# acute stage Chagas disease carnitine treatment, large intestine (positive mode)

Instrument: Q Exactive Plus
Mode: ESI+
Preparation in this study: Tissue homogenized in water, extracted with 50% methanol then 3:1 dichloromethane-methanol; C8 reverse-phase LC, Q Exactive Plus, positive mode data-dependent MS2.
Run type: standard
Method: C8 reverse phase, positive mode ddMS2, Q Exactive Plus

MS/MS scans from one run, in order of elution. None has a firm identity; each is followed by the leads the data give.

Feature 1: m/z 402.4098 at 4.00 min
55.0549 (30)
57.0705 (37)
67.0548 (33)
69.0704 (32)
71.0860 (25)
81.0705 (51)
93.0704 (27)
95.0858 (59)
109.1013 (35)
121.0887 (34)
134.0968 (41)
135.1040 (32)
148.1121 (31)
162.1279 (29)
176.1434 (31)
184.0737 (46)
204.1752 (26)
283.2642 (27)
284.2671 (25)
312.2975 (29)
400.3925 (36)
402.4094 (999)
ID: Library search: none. No confident formula. Fragments with one fitting formula: 162.1279 C11H16N+, 148.1121 C10H14N+, 134.0968 C9H12N+, 109.1013 C8H13+, 95.0858 C7H11+, 93.0704 C7H9+, 81.0705 C6H9+, 71.0860 C5H11+, 69.0704 C5H9+, 67.0548 C5H7+, 57.0705 C4H9+, 55.0549 C4H7+.

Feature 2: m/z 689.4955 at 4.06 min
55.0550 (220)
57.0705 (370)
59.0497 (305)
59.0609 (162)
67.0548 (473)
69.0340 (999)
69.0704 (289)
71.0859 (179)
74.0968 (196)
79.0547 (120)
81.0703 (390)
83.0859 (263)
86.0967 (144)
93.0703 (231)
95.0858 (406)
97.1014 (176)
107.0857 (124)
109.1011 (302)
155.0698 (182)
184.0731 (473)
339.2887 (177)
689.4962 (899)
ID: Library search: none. No confident formula. Fragments with one fitting formula: 109.1011 C8H13+, 107.0857 C8H11+, 97.1014 C7H13+, 95.0858 C7H11+, 93.0703 C7H9+, 86.0967 C5H12N+, 83.0859 C6H11+, 81.0703 C6H9+, 79.0547 C6H7+, 74.0968 C4H12N+, 71.0859 C5H11+, 69.0704 C5H9+, 69.0340 C4H5O+, 67.0548 C5H7+, 59.0609 C2H7N2+, 59.0497 C3H7O+, 57.0705 C4H9+, 55.0550 C4H7+.

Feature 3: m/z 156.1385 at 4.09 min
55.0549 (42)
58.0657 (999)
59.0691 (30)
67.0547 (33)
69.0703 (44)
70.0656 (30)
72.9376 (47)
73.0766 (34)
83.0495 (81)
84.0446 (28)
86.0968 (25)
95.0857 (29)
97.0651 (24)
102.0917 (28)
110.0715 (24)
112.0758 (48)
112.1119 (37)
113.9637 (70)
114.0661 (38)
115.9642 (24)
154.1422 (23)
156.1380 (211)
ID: Likely Triacetonamine, CC1(C)CC(=O)CC(C)(C)N1 (C9H17NO, [M+H]+). (p = 0.81).
Chance of each structure for C9H17NO [M+H]+: Triacetonamine, CC1(C)CC(=O)CC(C)(C)N1: 0.81; something else: 0.19
Peak assignments: 156.1380 = precursor; 112.0758 = C6H10NO+ loss of C3H8; 83.0495 = C5H7O+ loss of C4H11N; 69.0703 = C5H9+ loss of C4H9NO; 58.0657 = C3H8N+ loss of C6H10O; 55.0549 = C4H7+ loss of C5H11NO

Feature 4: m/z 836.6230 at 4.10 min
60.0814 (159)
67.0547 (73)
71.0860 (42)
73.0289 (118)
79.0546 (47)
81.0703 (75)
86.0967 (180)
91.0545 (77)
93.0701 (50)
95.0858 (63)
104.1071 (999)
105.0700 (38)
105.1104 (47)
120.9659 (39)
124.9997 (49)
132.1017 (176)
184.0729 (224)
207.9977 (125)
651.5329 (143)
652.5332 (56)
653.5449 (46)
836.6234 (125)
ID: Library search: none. No confident formula. Fragments with one fitting formula: 104.1071 C5H14NO+, 95.0858 C7H11+, 93.0701 C7H9+, 91.0545 C7H7+, 86.0967 C5H12N+, 81.0703 C6H9+, 73.0289 C3H5O2+, 67.0547 C5H7+, 60.0814 C3H10N+.

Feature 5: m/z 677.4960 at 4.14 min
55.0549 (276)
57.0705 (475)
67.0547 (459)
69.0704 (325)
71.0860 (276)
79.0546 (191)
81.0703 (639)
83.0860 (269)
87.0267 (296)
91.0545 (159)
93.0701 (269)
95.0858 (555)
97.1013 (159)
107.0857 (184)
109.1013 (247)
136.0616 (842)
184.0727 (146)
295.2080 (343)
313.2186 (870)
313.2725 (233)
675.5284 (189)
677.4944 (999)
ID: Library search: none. No confident formula. Fragments with one fitting formula: 109.1013 C8H13+, 107.0857 C8H11+, 97.1013 C7H13+, 95.0858 C7H11+, 93.0701 C7H9+, 91.0545 C7H7+, 83.0860 C6H11+, 81.0703 C6H9+, 79.0546 C6H7+, 71.0860 C5H11+, 69.0704 C5H9+, 67.0547 C5H7+, 57.0705 C4H9+, 55.0549 C4H7+.

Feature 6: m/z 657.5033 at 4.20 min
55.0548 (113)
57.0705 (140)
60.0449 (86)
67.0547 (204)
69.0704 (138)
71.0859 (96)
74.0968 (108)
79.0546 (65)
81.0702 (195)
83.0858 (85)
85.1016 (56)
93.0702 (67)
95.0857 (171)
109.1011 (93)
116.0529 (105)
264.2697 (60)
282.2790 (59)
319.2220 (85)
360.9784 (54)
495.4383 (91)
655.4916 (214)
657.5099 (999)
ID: Ion formula C39H70NaO6+; adduct and structure open. Class: Glycerolipids. (p = 0.97).
Peak assignments: 657.5099 = precursor; 495.4383 = C29H60NaO4+ loss of C10H10O2; 109.1011 = C8H13+; 95.0857 = C7H11+; 93.0702 = C7H9+; 85.1016 = C6H13+; 83.0858 = C6H11+; 81.0702 = C6H9+; 79.0546 = C6H7+; 71.0859 = C5H11+; 69.0704 = C5H9+; 67.0547 = C5H7+; 57.0705 = C4H9+; 55.0548 = C4H7+

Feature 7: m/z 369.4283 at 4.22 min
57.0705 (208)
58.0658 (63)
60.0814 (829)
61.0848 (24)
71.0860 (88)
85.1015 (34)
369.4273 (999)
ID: Best ion formula, uncertain: C25H54N+. What was isolated is the M+1 isotope of that ion. (p = 0.72)

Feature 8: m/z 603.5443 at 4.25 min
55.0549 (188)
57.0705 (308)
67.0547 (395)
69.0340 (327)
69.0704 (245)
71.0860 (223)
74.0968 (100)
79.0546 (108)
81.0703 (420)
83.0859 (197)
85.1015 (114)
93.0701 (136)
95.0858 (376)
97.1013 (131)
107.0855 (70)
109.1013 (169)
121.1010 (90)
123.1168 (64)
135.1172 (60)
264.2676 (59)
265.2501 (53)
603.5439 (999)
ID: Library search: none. Tentative formulas, best first: C38H71N2O3+ (97% of fragment height). Fragments with one fitting formula: 135.1172 C10H15+, 123.1168 C9H15+, 121.1010 C9H13+, 109.1013 C8H13+, 107.0855 C8H11+, 97.1013 C7H13+, 95.0858 C7H11+, 93.0701 C7H9+, 85.1015 C6H13+, 83.0859 C6H11+, 81.0703 C6H9+, 79.0546 C6H7+, 74.0968 C4H12N+, 71.0860 C5H11+, 69.0704 C5H9+, 69.0340 C4H5O+, 67.0547 C5H7+, 57.0705 C4H9+, 55.0549 C4H7+.

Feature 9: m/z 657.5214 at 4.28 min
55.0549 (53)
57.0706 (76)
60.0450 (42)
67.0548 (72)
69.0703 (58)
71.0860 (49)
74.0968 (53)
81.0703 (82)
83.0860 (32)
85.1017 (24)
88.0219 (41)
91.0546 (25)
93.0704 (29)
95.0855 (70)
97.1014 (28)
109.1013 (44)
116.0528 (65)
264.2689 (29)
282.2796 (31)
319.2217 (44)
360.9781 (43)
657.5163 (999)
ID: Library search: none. No confident formula. Fragments with one fitting formula: 109.1013 C8H13+, 97.1014 C7H13+, 95.0855 C7H11+, 93.0704 C7H9+, 91.0546 C7H7+, 85.1017 C6H13+, 83.0860 C6H11+, 81.0703 C6H9+, 74.0968 C4H12N+, 71.0860 C5H11+, 69.0703 C5H9+, 67.0548 C5H7+, 60.0450 C2H6NO+, 57.0706 C4H9+, 55.0549 C4H7+.

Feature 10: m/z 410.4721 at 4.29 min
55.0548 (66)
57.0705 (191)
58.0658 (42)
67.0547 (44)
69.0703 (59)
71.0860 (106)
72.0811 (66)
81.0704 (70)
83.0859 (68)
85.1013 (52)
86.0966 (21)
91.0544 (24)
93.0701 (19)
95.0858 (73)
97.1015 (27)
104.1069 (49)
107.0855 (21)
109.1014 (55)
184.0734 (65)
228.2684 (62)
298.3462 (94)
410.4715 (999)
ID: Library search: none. Tentative formulas, best first: C28H60N+ (90% of fragment height). If C28H60N+: fragments: 298.3462 C20H44N+, 228.2684 C15H34N+, 97.1015 C7H13+, 86.0966 C5H12N+, 85.1013 C6H13+, 83.0859 C6H11+, 72.0811 C4H10N+, 71.0860 C5H11+, 69.0703 C5H9+, 58.0658 C3H8N+, 57.0705 C4H9+, 55.0548 C4H7+.

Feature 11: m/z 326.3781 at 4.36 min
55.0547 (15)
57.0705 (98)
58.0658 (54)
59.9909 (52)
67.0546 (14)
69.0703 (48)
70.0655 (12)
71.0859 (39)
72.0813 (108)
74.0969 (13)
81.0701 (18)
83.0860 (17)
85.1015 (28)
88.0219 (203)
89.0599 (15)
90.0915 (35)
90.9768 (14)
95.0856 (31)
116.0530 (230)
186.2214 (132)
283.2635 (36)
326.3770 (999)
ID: Ion formula C22H48N+; adduct and structure open.

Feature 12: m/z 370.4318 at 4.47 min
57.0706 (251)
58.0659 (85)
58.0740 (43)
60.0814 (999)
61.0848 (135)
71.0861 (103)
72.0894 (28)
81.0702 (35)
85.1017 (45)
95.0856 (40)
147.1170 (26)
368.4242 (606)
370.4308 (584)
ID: [M]+ of C25H54N; a weak lead is docosyl(trimethyl)azanium, CCCCCCCCCCCCCCCCCCCCCC[N+](C)(C)C or something close to it. What was isolated is the M+2 isotope of that ion. (p = 0.58)

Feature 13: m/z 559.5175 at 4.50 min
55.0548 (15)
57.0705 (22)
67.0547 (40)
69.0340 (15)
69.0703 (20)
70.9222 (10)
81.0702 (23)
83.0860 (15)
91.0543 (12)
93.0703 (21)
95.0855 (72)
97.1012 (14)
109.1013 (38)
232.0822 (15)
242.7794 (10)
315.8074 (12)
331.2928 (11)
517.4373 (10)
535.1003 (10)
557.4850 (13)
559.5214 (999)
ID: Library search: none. Tentative formulas, best first: C36H67N2O2+ (69% of fragment height). Fragments with one fitting formula: 109.1013 C8H13+, 97.1012 C7H13+, 95.0855 C7H11+, 93.0703 C7H9+, 91.0543 C7H7+, 83.0860 C6H11+, 81.0702 C6H9+, 69.0703 C5H9+, 69.0340 C4H5O+, 67.0547 C5H7+, 57.0705 C4H9+, 55.0548 C4H7+.

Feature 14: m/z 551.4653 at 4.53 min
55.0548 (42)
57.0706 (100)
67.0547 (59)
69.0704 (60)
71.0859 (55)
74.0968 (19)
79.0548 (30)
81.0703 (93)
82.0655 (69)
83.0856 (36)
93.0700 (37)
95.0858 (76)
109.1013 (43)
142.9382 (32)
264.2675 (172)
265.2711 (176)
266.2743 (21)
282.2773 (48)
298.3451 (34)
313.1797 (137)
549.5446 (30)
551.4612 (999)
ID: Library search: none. No confident formula. Fragments with one fitting formula: 109.1013 C8H13+, 95.0858 C7H11+, 93.0700 C7H9+, 83.0856 C6H11+, 82.0655 C5H8N+, 81.0703 C6H9+, 79.0548 C6H7+, 74.0968 C4H12N+, 71.0859 C5H11+, 69.0704 C5H9+, 67.0547 C5H7+, 57.0706 C4H9+, 55.0548 C4H7+.

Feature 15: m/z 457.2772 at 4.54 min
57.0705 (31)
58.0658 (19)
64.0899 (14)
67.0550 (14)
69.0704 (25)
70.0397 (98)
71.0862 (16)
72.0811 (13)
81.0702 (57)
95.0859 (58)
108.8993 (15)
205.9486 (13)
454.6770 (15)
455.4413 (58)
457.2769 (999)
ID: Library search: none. No confident formula. Fragments with one fitting formula: 95.0859 C7H11+, 81.0702 C6H9+, 72.0811 C4H10N+, 71.0862 C5H11+, 70.0397 C2H4N3+, 69.0704 C5H9+, 67.0550 C5H7+, 58.0658 C3H8N+, 57.0705 C4H9+.

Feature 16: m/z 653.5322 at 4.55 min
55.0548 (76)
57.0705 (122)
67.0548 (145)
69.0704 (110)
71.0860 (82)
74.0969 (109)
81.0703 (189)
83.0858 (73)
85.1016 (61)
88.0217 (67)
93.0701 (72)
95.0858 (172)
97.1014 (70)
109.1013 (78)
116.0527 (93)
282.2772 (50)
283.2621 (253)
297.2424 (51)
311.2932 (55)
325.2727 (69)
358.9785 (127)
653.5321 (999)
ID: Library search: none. No confident formula. Fragments with one fitting formula: 109.1013 C8H13+, 97.1014 C7H13+, 95.0858 C7H11+, 93.0701 C7H9+, 85.1016 C6H13+, 83.0858 C6H11+, 81.0703 C6H9+, 74.0969 C4H12N+, 71.0860 C5H11+, 69.0704 C5H9+, 67.0548 C5H7+, 57.0705 C4H9+, 55.0548 C4H7+.

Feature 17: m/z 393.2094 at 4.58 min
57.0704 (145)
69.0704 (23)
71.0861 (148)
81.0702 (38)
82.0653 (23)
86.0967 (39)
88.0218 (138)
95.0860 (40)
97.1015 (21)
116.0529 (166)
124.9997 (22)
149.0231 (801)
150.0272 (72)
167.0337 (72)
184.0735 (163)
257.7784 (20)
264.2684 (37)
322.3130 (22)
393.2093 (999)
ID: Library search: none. No confident formula. Fragments with one fitting formula: 95.0860 C7H11+, 71.0861 C5H11+, 57.0704 C4H9+.

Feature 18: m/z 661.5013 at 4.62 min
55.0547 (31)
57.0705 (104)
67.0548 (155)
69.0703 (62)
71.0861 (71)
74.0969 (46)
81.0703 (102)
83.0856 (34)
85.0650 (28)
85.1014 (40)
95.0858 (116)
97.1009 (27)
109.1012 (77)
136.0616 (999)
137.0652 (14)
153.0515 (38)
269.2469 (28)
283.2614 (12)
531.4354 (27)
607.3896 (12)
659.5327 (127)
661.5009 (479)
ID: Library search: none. No confident formula. Fragments with one fitting formula: 109.1012 C8H13+, 95.0858 C7H11+, 81.0703 C6H9+, 71.0861 C5H11+, 69.0703 C5H9+, 67.0548 C5H7+, 57.0705 C4H9+.

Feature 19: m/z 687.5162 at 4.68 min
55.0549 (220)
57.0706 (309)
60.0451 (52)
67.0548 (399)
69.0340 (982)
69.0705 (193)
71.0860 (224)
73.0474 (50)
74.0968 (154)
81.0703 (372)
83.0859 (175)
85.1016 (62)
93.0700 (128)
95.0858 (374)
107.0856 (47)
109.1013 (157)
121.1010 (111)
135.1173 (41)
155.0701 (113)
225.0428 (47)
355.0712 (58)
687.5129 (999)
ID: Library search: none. Tentative formulas, best first: C37H71N2O9+ (97% of fragment height). Fragments with one fitting formula: 121.1010 C9H13+, 109.1013 C8H13+, 95.0858 C7H11+, 93.0700 C7H9+, 85.1016 C6H13+, 83.0859 C6H11+, 81.0703 C6H9+, 74.0968 C4H12N+, 71.0860 C5H11+, 69.0705 C5H9+, 69.0340 C4H5O+, 67.0548 C5H7+, 60.0451 C2H6NO+, 57.0706 C4H9+, 55.0549 C4H7+.

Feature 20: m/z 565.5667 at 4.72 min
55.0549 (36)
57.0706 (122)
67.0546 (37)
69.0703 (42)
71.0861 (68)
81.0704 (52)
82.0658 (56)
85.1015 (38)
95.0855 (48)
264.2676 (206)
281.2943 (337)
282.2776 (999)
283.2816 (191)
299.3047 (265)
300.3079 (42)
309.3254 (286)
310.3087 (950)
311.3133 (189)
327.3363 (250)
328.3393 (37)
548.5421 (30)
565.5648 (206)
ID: Ion formula C36H73N2O2+; adduct and structure open.

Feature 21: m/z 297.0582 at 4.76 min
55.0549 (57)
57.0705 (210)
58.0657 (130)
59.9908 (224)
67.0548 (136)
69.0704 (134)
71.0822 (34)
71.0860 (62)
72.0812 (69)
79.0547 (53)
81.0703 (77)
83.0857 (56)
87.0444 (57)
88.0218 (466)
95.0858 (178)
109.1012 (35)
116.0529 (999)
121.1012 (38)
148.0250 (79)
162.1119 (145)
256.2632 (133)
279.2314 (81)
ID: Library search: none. No confident formula. Fragments with one fitting formula: 95.0858 C7H11+, 87.0444 C4H7O2+, 83.0857 C6H11+, 81.0703 C6H9+, 79.0547 C6H7+, 72.0812 C4H10N+, 71.0860 C5H11+, 69.0704 C5H9+, 67.0548 C5H7+, 58.0657 C3H8N+, 57.0705 C4H9+, 55.0549 C4H7+.

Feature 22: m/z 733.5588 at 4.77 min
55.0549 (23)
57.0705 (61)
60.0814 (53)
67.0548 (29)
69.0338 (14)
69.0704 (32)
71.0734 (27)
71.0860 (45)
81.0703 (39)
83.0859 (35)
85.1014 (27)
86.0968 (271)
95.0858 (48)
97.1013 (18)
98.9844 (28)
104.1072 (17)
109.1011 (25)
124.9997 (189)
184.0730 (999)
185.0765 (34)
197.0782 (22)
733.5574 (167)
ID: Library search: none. No confident formula. Fragments with one fitting formula: 86.0968 C5H12N+, 60.0814 C3H10N+, 57.0705 C4H9+.
